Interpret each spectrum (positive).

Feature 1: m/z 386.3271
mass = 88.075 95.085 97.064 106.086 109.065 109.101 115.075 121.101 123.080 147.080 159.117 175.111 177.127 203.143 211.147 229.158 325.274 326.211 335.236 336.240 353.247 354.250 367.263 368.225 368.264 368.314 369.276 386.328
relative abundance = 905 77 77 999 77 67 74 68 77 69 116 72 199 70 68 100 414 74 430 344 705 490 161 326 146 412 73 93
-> The ion is C22H44NO4+. Observed at 9.3 min.

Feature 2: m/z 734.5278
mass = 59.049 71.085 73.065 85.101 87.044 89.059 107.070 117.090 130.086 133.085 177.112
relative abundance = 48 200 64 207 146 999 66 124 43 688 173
ion = [C3H7O+] [C5H11+] [C4H9O+] [C6H13+] [C4H7O2+] [C4H9O2+] [C4H11O3+] [C6H13O2+] - [C6H13O3+] [C8H17O4+]
-> [M+NH4]+ of C35H72O14; a weak lead is CCCCCCCCCOCCOCCOCCOCCOCCOCCOCCOCCOCCOCCOCCOCCOCCO or something close to it. Class: Organooxygen compounds. Observed at 9.0 min.
Ranked candidates for C35H72O14 [M+NH4]+: CCCCCCCCCOCCOCCOCCOCCOCCOCCOCCOCCOCCOCCOCCOCCOCCO, p=0.40; something else, p=0.60

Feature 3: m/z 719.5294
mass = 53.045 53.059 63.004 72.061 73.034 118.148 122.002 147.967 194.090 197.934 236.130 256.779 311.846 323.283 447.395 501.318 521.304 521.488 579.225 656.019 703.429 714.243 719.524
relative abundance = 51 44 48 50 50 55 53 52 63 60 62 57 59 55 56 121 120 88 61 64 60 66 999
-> Best ion formula, uncertain: C37H76NaO11+. This ion alone may not settle the call. Observed at 11.1 min.

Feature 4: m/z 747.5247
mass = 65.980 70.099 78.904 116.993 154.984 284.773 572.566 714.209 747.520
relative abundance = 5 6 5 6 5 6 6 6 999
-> The ion is C38H76NaO12+. This ion alone may not settle the call. Observed at 11.2 min.

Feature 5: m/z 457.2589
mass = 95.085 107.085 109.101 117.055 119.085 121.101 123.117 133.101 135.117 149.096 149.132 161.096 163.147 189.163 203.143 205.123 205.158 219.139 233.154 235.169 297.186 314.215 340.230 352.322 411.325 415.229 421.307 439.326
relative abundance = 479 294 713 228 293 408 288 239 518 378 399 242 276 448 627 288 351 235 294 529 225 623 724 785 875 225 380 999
ion = [C7H11+] [C8H11+] [C8H13+] [C5H9O3+] [C9H11+] [C9H13+] [C9H15+] [C10H13+] [C10H15+] [C10H13O+] [C11H17+] [C11H13O+] [C12H19+] [C14H21+] [C14H19O+] - [C14H21O+] - [C15H21O2+] [C15H23O2+] - - - - - - - -
-> Best ion formula, uncertain: C27H37O6+. Observed at 9.1 min.

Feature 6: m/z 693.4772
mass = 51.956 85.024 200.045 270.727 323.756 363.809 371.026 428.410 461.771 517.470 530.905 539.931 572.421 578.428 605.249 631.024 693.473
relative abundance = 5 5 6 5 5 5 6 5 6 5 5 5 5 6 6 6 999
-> Best ion formula, uncertain: C34H70NaO12+. This ion alone may not settle the call. Observed at 9.8 min.

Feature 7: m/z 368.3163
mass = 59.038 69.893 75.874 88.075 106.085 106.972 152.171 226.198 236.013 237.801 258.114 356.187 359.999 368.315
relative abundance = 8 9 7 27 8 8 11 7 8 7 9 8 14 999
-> Tentatively the lipid FA 18:2 amide of diethanolamine (C22H41NO3, [M+H]+). Observed at 9.1 min.

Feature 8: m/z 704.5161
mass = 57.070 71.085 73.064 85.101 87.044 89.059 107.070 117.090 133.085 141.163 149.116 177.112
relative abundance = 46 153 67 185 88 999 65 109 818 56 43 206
ion = [C4H9+] [C5H11+] [C4H9O+] [C6H13+] [C4H7O2+] [C4H9O2+] [C4H11O3+] [C6H13O2+] [C6H13O3+] [C10H21+] [C7H17O3+] [C8H17O4+]
-> [M+NH4]+ of C34H70O13; a weak lead is CCCCCCCCCCOCCOCCOCCOCCOCCOCCOCCOCCOCCOCCOCCOCCO or something close to it. Class: Organooxygen compounds. Observed at 9.4 min.
Ranked candidates for C34H70O13 [M+NH4]+: CCCCCCCCCCOCCOCCOCCOCCOCCOCCOCCOCCOCCOCCOCCOCCO, p=0.57; something else, p=0.43

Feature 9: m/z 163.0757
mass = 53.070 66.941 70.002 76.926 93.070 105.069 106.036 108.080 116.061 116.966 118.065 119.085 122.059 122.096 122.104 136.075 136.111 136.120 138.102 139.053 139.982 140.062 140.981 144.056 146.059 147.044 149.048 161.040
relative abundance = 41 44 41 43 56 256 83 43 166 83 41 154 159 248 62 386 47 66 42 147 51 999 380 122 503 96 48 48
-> Best ion formula, uncertain: C10H11O2+. This spectrum alone may not be enough to confirm it. Observed at 14.5 min.

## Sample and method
Source given for the study: environmental samples
Acquired on: LTQ Orbitrap Elite
Study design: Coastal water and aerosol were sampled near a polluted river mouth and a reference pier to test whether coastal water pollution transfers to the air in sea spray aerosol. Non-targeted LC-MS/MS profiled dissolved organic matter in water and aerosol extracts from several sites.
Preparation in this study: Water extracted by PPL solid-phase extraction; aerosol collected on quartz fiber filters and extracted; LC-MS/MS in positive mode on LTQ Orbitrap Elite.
Material: seawater or river water
Method: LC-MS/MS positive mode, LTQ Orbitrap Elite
Extract: PPL solid-phase extraction
Setting: river water (Tijuana River)
Latitude and longitude as deposited: 32.55 N, 117.08 W
Site: Tijuana River
Data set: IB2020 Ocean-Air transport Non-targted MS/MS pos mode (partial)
